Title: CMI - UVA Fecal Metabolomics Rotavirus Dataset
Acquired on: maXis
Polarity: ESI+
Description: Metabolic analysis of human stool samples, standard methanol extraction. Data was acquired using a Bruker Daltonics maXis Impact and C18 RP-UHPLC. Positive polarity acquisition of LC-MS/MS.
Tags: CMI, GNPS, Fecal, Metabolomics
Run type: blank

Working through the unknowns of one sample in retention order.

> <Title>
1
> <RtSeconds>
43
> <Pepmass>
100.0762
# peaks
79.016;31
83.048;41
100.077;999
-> Ion formula probably C5H10NO+. A better scan would help confirm this.

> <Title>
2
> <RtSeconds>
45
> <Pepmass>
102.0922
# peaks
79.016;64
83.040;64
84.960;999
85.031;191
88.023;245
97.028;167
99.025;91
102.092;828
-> Ion formula probably C5H12NO+. The call may need more than this one scan. Much of the strong signal is not assigned to this ion.

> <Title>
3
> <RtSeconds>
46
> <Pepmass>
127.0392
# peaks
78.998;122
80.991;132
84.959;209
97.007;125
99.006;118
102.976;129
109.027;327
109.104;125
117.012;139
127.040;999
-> Ion formula probably C6H7O3+. A better scan would help confirm this.

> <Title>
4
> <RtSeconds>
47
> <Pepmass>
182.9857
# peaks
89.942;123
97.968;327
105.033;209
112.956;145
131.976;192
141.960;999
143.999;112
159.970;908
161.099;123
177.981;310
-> Likely inorganic or metal-containing ion. A better scan would help confirm this. Estimated probability 0.78.

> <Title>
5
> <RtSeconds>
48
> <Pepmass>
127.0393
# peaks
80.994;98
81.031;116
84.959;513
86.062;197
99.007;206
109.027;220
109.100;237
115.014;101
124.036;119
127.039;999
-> Ion formula probably C6H7O3+. A better scan would help confirm this.

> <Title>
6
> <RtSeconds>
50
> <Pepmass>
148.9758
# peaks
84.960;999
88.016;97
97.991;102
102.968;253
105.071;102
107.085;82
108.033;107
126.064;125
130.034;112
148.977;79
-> Probably not a sample metabolite as such: calcium adduct ion, CaC2H5O5+. Estimated probability 0.74.

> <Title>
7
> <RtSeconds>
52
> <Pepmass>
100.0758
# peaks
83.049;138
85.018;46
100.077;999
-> Ion formula probably C5H10NO+. A better scan would help confirm this. Estimated probability 0.89.
Peak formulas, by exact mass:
- m/z 100.077 C5H10NO+ (precursor)
- m/z 83.049 C5H7O+ (loss of NH3)

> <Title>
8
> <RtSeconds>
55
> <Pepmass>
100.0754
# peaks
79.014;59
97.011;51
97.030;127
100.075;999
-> Ion formula probably C5H10NO+. A better scan would help confirm this.

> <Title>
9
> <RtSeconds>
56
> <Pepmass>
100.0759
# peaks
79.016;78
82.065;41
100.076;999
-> Ion formula probably C5H10NO+. A better scan would help confirm this.

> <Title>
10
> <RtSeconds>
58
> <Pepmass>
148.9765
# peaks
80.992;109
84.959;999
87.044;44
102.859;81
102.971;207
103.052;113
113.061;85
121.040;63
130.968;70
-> Likely inorganic or metal-containing ion. Estimated probability 0.80.

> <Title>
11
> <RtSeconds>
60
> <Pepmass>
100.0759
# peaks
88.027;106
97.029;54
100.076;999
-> Ion formula probably C5H10NO+.

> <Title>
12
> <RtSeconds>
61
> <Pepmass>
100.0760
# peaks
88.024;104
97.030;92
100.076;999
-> Ion formula probably C5H10NO+.

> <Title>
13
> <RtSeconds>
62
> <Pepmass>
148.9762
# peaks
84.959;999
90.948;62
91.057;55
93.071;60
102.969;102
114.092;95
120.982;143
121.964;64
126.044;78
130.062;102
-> Likely inorganic or metal-containing ion. Estimated probability 0.80.

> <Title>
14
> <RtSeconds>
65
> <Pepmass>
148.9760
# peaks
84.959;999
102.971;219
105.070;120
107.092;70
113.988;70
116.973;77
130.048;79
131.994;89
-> Likely inorganic or metal-containing ion. A better scan would help confirm this. Estimated probability 0.78.

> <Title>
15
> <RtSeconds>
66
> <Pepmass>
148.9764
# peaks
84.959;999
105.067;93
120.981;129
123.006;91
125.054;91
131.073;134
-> Likely inorganic or metal-containing ion. A better scan would help confirm this. Estimated probability 0.78.

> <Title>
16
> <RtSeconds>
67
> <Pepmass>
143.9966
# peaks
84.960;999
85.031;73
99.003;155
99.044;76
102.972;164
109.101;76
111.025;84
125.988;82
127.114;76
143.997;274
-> Likely inorganic or metal-containing ion. Estimated probability 0.80.

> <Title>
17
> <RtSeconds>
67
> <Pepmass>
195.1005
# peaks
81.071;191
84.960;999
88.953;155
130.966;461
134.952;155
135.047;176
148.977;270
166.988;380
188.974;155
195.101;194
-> Fragments with one fitting formula: 81.071 C6H9+.

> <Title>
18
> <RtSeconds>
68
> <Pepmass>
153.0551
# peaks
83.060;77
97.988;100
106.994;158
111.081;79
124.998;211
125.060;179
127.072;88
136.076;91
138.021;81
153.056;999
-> Likely formula C8H8O3 ([M+H]+, ion C8H9O3+).

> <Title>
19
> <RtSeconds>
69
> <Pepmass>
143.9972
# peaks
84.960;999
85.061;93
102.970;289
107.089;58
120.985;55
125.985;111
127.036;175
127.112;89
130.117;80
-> Probably not a sample metabolite as such: calcium adduct ion, CaC3H6NO3+. Estimated probability 0.81.

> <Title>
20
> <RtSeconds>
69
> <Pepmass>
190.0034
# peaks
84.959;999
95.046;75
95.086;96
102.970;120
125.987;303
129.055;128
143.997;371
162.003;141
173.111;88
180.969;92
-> Likely inorganic or metal-containing ion. A better scan would help confirm this. Estimated probability 0.78.

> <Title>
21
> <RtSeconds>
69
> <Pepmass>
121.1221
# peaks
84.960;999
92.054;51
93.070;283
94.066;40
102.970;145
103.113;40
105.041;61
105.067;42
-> Ion formula C6H17O2+; adduct and structure open. Another ion of the same compound would help confirm this. Much of the strong signal is not assigned to this ion.

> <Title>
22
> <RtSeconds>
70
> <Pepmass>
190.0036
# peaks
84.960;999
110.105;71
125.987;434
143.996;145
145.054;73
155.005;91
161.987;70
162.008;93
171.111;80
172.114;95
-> Likely inorganic or metal-containing ion. A better scan would help confirm this. Estimated probability 0.78.

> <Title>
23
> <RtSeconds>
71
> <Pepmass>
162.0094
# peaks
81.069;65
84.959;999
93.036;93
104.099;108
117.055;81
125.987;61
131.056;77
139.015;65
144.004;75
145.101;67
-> Unassigned.

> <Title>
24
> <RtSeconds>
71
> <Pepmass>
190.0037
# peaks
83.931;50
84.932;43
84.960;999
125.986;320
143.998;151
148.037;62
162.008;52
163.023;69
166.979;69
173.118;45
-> Likely inorganic or metal-containing ion. Estimated probability 0.80.

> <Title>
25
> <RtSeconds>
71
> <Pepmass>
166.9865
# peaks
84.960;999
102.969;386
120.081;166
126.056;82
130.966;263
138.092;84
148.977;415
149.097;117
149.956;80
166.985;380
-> Likely inorganic or metal-containing ion. Estimated probability 0.80.

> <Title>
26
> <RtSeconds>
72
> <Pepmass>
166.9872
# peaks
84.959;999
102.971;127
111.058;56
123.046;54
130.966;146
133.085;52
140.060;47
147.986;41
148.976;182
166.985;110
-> Likely inorganic or metal-containing ion. Estimated probability 0.80.

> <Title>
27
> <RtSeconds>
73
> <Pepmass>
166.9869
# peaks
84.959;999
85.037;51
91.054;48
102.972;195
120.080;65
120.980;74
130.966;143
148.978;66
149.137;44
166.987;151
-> Likely inorganic or metal-containing ion. Estimated probability 0.80.

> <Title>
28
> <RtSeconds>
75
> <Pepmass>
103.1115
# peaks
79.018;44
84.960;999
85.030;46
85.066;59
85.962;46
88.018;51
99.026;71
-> Ion formula probably C6H15O+. Much of the strong signal is not assigned to this ion.

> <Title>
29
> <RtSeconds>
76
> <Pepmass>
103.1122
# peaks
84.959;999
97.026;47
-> Likely formula C6H14O ([M+H]+, ion C6H15O+). Much of the strong signal is not assigned to this ion.

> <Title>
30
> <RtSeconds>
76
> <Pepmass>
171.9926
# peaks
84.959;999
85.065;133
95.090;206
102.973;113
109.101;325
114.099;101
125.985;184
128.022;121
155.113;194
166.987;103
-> No annotation.

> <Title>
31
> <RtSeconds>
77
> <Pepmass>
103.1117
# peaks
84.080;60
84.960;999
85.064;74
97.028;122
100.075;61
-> Likely formula C6H14O ([M+H]+, ion C6H15O+). Much of the strong signal is not assigned to this ion.

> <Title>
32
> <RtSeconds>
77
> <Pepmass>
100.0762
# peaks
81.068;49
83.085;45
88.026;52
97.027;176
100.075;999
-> Ion formula probably C5H10NO+.

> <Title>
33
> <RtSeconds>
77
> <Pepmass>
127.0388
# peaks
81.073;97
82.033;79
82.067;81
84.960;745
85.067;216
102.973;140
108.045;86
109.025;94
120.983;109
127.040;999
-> Ion formula probably C6H7O3+.

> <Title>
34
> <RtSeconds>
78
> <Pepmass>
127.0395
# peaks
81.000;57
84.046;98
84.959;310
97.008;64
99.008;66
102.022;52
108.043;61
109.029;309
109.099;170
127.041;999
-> Ion formula probably C6H7O3+. A better scan would help confirm this.
